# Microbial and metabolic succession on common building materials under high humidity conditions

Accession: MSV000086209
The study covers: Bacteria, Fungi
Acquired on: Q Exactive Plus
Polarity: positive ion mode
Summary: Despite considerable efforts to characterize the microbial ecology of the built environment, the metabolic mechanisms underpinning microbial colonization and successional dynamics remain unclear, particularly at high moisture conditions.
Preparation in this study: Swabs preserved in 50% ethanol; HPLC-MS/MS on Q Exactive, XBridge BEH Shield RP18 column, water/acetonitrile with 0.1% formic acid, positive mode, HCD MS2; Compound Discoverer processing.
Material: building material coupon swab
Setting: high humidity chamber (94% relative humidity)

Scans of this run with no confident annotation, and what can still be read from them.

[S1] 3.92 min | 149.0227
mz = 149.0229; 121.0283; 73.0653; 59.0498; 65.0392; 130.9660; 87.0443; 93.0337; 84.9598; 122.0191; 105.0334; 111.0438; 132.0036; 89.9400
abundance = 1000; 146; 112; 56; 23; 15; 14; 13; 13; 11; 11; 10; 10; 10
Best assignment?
Composition C8H5O3+; not identified further. This scan alone may not settle the call.

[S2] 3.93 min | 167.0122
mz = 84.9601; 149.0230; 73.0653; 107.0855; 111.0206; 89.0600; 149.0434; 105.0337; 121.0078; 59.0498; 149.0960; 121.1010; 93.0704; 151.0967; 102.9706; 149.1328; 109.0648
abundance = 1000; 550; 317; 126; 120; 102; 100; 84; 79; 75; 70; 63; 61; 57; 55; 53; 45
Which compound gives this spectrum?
Fragments with one fitting formula: 59.0498 C3H7O+. No confident formula. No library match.

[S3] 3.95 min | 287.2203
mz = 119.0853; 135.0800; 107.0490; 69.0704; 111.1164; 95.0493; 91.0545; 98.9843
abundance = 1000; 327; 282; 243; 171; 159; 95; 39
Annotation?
Likely 2,2,4-Trimethyl-1,3-pentadienol diisobutyrate, CC(C)C(=O)OCC(C)(C)C(OC(=O)C(C)C)C(C)C (C16H30O4, [M+H]+). Estimated probability 0.81.
Peak assignments: 69.0704: C5H9+ | 91.0545: C7H7+ loss of C9H24O4 | 95.0493: C6H7O+ loss of C10H24O3 | 107.0490: C7H7O+ loss of C9H24O3 | 111.1164: C8H15+ loss of C8H16O4 | 119.0853: C9H11+ loss of C7H20O4 | 135.0800: C9H11O+ loss of C7H20O3
Possible structures for C16H30O4 [M+H]+ (probability): 2,2,4-Trimethyl-1,3-pentadienol diisobutyrate, CC(C)C(=O)OCC(C)(C)C(OC(=O)C(C)C)C(C)C, p=81% | something else, p=19%

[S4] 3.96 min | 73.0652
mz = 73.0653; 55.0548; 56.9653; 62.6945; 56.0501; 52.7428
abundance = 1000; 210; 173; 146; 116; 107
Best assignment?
Composition C4H9O+; not identified further. This scan alone may not settle the call.

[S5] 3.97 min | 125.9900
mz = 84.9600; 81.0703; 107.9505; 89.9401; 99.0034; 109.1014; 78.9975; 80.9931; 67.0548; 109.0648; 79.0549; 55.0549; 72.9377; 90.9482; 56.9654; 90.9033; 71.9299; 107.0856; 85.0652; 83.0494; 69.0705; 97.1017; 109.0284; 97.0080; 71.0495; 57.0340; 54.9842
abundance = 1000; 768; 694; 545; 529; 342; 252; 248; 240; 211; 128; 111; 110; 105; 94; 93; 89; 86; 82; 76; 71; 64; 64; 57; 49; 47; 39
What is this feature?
No confident formula. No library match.

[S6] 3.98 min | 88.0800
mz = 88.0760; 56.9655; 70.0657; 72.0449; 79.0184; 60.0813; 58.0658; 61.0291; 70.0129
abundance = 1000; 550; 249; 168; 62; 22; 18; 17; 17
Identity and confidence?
No confident formula. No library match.

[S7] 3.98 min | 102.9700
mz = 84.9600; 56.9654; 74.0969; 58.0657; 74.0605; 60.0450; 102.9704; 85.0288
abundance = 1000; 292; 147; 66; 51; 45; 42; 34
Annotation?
Likely inorganic or metal-containing ion. This scan alone may not settle the call. Estimated probability 0.73.

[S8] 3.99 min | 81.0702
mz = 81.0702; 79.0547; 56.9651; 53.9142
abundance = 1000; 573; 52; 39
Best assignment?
Composition C6H9+; not identified further. This scan alone may not settle the call.

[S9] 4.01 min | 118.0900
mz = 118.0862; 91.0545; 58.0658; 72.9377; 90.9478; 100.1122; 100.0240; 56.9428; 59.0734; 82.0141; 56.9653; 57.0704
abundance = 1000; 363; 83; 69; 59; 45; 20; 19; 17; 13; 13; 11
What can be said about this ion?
No confident formula. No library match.

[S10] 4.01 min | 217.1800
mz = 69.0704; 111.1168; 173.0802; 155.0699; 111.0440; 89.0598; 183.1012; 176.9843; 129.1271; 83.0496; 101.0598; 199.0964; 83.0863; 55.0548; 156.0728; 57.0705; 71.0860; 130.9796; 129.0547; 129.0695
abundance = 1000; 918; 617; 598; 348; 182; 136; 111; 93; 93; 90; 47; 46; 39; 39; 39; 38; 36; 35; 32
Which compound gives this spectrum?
Likely formula C12H24O3 ([M+H]+, ion C12H25O3+). Estimated probability 0.78.
Peak assignments: 69.0704: C5H9+ loss of C7H16O3 | 83.0496: C5H7O+ loss of C7H18O2 | 83.0863: C6H11+ loss of C6H14O3 | 101.0598: C5H9O2+ loss of C7H16O | 111.1168: C8H15+ loss of C4H10O3 | 129.1271: C8H17O+ loss of C4H8O2
Possible structures for C12H24O3 [M+H]+ (probability): CC(C)C(=O)OCC(C)(C)C(O)C(C)C, p=27% | (1-hydroxy-2,2,4-trimethylpentan-3-yl) 2-methylpropanoate, CC(C)C(=O)OC(C(C)C)C(C)(C)CO, p=5% | 3-hydroxy-2,4,4-trimethylpentyl 2-methylpropanoate, CC(C)C(=O)OCC(C)C(O)C(C)(C)C, p=3% | something else, p=65%

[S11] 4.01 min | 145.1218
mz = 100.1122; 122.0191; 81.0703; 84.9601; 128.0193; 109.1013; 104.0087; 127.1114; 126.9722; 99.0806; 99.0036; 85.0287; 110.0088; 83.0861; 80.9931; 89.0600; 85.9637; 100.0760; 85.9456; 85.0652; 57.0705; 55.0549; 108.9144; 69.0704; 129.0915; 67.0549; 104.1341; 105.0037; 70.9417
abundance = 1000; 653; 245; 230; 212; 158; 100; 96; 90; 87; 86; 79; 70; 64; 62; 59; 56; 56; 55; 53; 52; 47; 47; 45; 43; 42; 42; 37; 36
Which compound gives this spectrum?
Likely formula C8H16O2 ([M+H]+, ion C8H17O2+). Some main peaks are unassigned, so the spectrum may be mixed.

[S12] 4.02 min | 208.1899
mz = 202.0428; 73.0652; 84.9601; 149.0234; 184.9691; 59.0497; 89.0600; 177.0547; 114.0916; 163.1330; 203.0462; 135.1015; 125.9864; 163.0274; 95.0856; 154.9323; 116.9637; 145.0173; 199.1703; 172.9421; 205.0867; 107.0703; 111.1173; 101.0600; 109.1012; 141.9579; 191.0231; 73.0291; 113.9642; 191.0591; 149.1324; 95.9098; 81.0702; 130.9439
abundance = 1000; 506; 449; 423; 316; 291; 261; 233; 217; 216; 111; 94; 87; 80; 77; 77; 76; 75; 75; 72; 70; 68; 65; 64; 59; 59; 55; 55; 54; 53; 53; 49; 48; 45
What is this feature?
Ion formula probably C10H26NO3+. This scan alone may not settle the call. Some main peaks are unassigned, so the spectrum may be mixed.

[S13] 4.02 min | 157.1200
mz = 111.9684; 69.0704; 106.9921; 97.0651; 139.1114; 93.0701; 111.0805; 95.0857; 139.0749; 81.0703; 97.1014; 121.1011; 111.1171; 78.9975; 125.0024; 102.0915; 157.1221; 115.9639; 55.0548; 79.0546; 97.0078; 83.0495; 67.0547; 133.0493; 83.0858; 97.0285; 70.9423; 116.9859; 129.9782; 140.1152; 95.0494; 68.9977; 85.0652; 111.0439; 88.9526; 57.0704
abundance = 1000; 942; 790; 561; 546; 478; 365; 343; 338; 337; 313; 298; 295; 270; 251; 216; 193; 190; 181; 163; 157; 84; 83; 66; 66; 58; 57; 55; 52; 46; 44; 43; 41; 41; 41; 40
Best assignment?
Composition C9H17O2+; not identified further. Estimated probability 0.92.
Peak assignments: 55.0548: C4H7+ loss of C5H10O2 | 57.0704: C4H9+ loss of C5H8O2 | 67.0547: C5H7+ loss of C4H10O2 | 69.0704: C5H9+ loss of C4H8O2 | 79.0546: C6H7+ loss of C3H10O2 | 81.0703: C6H9+ loss of C3H8O2 | 83.0495: C5H7O+ loss of C4H10O | 83.0858: C6H11+ loss of C3H6O2 | 85.0652: C5H9O+ loss of C4H8O | 93.0701: C7H9+ loss of C2H8O2 | 95.0494: C6H7O+ loss of C3H10O | 95.0857: C7H11+ loss of C2H6O2 | 97.0651: C6H9O+ loss of C3H8O | 97.1014: C7H13+ loss of C2H4O2 | 111.0805: C7H11O+ loss of C2H6O | 111.1171: C8H15+ loss of CH2O2 | 121.1011: C9H13+ loss of 2 H2O | 139.1114: C9H15O+ loss of H2O | 157.1221: C9H17O2+ (precursor)

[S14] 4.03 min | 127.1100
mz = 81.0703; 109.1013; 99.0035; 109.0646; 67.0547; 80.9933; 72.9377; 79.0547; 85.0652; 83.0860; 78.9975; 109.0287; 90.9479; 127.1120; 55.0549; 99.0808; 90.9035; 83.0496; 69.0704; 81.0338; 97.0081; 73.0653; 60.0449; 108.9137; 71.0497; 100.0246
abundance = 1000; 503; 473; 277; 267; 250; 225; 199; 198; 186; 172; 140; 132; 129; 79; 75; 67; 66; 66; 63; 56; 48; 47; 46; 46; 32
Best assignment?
Likely formula C8H14O ([M+H]+, ion C8H15O+). Estimated probability 0.76.
Peak assignments: 55.0549: C4H7+ loss of C4H8O | 67.0547: C5H7+ loss of C3H8O | 69.0704: C5H9+ loss of C3H6O | 71.0497: C4H7O+ loss of C4H8 | 73.0653: C4H9O+ loss of C4H6 | 79.0547: C6H7+ loss of C2H8O | 81.0703: C6H9+ loss of C2H6O | 83.0496: C5H7O+ loss of C3H8 | 83.0860: C6H11+ loss of C2H4O | 85.0652: C5H9O+ loss of C3H6 | 99.0808: C6H11O+ loss of C2H4 | 109.1013: C8H13+ loss of H2O | 127.1120: C8H15O+ (precursor)

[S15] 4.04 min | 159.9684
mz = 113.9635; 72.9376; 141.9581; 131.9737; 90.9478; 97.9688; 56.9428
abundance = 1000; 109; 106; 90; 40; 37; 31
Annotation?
Likely inorganic or metal-containing ion. Estimated probability 0.80.

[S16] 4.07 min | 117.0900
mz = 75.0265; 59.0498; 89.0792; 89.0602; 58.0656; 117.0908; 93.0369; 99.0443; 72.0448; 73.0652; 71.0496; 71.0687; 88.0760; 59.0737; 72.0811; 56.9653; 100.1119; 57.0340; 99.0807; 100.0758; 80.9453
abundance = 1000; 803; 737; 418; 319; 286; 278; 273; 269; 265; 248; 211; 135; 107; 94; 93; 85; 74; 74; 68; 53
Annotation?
Composition C6H13O2+; not identified further. Some main peaks are unassigned, so the spectrum may be mixed.
